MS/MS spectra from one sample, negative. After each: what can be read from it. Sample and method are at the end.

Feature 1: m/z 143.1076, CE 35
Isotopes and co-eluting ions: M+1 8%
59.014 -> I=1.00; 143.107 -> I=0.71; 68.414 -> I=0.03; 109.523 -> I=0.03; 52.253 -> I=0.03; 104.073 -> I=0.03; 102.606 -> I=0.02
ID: C8H15O2-; most likely C8H16O2 as [M-H]-. No structure assigned. A better scan would help confirm this. Confidence 0.74. tR 177 s.
Chance of each structure for C8H16O2 [M-H]-: Hexyl acetate, CCCCCCOC(C)=O, p=0.22; none of these, p=0.78
Fragment ions: 59.014: C2H3O2-; 143.107: C8H15O2- precursor

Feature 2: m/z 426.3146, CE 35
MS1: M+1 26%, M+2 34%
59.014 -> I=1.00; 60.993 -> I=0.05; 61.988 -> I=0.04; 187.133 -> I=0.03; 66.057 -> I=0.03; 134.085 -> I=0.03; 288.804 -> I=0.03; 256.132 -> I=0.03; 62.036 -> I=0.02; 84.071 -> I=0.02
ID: Formula candidates: C25H45ClNO2- (score 0.45, explains 39%). tR 178 s.

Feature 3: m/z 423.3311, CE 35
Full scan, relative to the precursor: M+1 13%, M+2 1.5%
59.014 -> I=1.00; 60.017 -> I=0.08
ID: Tentative composition C25H44NO4-. The selected precursor is its M+1 isotope peak. Confidence 0.83. tR 178 s.

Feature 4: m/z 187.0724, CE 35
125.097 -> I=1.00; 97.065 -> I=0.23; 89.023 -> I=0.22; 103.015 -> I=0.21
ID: The ion is C7H11N2O4-. A better scan would help confirm this. The spectrum may be mixed. tR 178 s.

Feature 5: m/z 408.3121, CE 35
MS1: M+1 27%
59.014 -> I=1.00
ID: Tentative composition C24H42NO4-. A better scan would help confirm this. Confidence 0.87. tR 178 s.
Fragment ions: 59.014: C2H3O2-

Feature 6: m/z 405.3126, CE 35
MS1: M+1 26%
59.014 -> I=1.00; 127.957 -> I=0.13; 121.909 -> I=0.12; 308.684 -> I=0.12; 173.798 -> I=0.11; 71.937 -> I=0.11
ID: Formula candidates: C24H41N2O3- (score 0.45, explains 37%). tR 179 s.

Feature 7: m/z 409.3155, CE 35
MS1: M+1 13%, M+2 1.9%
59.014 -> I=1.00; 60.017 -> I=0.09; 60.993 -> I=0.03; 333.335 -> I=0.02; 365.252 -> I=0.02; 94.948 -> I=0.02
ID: Tentative composition C24H42NO4-. The selected precursor is its M+1 isotope peak. Confidence 0.87. tR 179 s.

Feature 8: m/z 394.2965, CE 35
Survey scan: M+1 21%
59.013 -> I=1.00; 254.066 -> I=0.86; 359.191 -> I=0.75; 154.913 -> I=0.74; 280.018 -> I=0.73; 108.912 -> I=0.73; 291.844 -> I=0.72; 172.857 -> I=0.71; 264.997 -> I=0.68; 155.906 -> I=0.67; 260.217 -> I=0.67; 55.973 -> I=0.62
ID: Tentative composition C23H40NO4-. Much of the strong signal is not assigned to this ion. tR 180 s.

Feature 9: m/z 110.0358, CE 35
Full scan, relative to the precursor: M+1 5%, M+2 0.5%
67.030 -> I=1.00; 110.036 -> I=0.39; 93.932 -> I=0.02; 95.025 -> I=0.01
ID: Tentative composition C4H4N3O-. Confidence 0.66. tR 181 s.
Fragment ions: 67.030: C3H3N2-; 110.036: C4H4N3O- precursor

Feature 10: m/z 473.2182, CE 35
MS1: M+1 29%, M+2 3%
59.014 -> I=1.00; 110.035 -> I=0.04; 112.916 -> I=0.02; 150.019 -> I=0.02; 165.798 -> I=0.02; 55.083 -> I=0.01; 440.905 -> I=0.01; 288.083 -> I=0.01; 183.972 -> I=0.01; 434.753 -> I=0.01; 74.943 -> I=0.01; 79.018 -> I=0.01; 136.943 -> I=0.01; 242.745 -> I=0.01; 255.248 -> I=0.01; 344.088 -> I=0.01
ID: Tentative composition C26H33O8-. Confidence 0.78. tR 181 s.
Fragment ions: 59.014: C2H3O2-

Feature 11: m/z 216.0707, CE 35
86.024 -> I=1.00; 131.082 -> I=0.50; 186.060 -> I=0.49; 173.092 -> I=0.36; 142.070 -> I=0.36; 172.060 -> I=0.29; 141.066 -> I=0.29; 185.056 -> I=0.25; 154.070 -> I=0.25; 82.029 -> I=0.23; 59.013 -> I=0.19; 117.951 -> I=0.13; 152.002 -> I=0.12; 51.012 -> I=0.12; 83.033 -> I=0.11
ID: C8H11N2O5-; most likely C8H12N2O5 as [M-H]-. No structure assigned. Likely class: Carboxylic acids and derivatives. The selected precursor is its M+1 isotope peak. Confidence 0.93. The spectrum may be mixed. tR 181 s.

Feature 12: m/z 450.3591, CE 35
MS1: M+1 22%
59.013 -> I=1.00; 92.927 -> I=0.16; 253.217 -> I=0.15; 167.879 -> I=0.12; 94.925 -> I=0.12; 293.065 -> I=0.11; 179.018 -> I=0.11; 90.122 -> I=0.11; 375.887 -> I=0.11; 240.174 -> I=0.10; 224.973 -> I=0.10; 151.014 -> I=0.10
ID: Tentative composition C27H48NO4-. Confidence 0.55. tR 183 s.
Fragment ions: 59.013: C2H3O2-; 253.217: C16H29O2-

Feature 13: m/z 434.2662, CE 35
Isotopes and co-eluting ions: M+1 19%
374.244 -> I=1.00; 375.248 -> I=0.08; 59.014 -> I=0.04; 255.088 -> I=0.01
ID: C23H36N3O5-; most likely C21H33N3O3 as [M+CH3COO]-. No structure assigned. Likely class: Benzene and substituted derivatives. Confidence 0.78. tR 183 s.
Chance of each structure for C21H33N3O3 [M+CH3COO]-: CC(C)(C)C(=O)Nc1cc(NC(=O)C(C)(C)C)cc(NC(=O)C(C)(C)C)c1, p=0.31; N-[3,5-bis(3-methylbutanoylamino)phenyl]-3-methylbutanamide, CC(C)CC(=O)Nc1cc(NC(=O)CC(C)C)cc(NC(=O)CC(C)C)c1, p=0.04; none of these, p=0.65
Fragment ions: 59.014: C2H3O2-; 374.244: C21H32N3O3-

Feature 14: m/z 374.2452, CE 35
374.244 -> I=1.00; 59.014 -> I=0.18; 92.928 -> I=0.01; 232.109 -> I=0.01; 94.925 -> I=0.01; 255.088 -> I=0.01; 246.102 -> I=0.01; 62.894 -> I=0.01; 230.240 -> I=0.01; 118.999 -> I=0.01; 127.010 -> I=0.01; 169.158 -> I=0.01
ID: Tentative composition C21H32N3O3-. Likely class: Benzene and substituted derivatives. Another ion of the same compound would help confirm this. Confidence 0.76. The spectrum may be mixed. tR 183 s.
Fragment ions: 59.014: C2H3O2-; 232.109: C12H14N3O2-; 374.244: C21H32N3O3- precursor

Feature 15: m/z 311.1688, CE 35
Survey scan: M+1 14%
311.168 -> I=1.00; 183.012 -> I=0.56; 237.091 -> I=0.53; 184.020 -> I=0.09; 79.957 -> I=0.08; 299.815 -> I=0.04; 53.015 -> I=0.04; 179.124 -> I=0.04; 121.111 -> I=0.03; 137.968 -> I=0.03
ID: Tentative composition C17H27O3S-. Confidence 0.55. tR 183 s.
Chance of each structure for C17H28O3S [M-H]-: 4-undecylbenzenesulfonic acid, CCCCCCCCCCCc1ccc(S(=O)(=O)O)cc1, p=0.21; 4-undecan-3-ylbenzenesulfonic acid, CCCCCCCCC(CC)c1ccc(S(=O)(=O)O)cc1, p=0.05; 4-undecan-2-ylbenzenesulfonic acid, CCCCCCCCCC(C)c1ccc(S(=O)(=O)O)cc1, p=0.05; none of these, p=0.69
Fragment ions: 183.012: C8H7O3S-; 184.020: C8H8O3S-•; 311.168: C17H27O3S- precursor

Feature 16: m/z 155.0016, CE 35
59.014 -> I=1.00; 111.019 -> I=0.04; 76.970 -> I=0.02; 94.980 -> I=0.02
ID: Tentative composition C3H7O5S-. The call may need more than this one scan. Confidence 0.75. tR 184 s.
Chance of each structure for C3H8O5S [M-H]-: LLQ, O=S(=O)(O)CC(O)CO, p=0.45; 2,2-dihydroxypropane-1-sulfonic acid, CC(O)(O)CS(=O)(=O)O, p=0.03; none of these, p=0.52
Fragment ions: 59.014: C2H3O2-

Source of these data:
Source: Vibrio cholerae
Instrument: Thermo Fusion Orbitrap
Strain: N16961 background
Material: bacterial cells
Method: hilic neg
This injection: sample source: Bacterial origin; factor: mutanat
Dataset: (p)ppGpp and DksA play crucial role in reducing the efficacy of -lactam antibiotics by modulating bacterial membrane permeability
